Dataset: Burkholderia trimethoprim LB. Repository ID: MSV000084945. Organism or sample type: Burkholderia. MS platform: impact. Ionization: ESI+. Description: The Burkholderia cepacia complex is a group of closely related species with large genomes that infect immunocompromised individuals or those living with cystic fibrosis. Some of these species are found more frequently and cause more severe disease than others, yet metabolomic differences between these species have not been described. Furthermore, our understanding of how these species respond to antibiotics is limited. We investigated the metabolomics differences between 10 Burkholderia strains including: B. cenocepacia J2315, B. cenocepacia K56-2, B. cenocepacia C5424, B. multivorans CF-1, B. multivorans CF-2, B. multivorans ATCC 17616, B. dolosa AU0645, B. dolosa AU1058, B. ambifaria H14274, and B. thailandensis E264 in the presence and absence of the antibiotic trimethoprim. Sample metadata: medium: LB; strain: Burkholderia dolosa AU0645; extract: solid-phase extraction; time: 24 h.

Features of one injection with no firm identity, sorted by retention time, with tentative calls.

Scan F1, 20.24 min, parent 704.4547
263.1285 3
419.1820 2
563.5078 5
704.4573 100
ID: Ion formula probably C42H64NaO7+. The selected precursor is its M+1 isotope peak.

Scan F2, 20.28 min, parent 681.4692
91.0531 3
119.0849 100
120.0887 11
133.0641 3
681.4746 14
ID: Ion formula probably C42H65O7+. Another ion of the same compound would help confirm this. (p = 0.71).
Peaks:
681.4746 C42H65O7+ (precursor)
119.0849 C9H11+

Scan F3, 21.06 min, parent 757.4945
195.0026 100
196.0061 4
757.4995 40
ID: Ion C39H75NaO10P+, likely [M+Na]+ of C39H75O10P; structure open. Likely class: Glycerophospholipids. (p = 0.98).
Peaks:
757.4995 C39H75NaO10P+ (precursor)
195.0026 C3H9NaO6P+

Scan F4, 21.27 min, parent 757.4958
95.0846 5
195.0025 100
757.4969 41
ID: Ion C39H75NaO10P+, likely [M+Na]+ of C39H75O10P; structure open. (p = 0.90).
Peaks:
757.4969 C39H75NaO10P+ (precursor)
195.0025 C3H9NaO6P+
95.0846 C7H11+

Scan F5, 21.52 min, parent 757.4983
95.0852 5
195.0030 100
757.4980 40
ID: Ion C39H75NaO10P+, likely [M+Na]+ of C39H75O10P; structure open. Likely class: Glycerophospholipids. (p = 0.90).
Peaks:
757.4980 C39H75NaO10P+ (precursor)
195.0030 C3H9NaO6P+
95.0852 C7H11+

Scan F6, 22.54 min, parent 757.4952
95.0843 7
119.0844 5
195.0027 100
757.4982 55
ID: Ion formula probably C39H75NaO10P+.
Peaks:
757.4982 C39H75NaO10P+ (precursor)
195.0027 C3H9NaO6P+
119.0844 C9H11+
95.0843 C7H11+
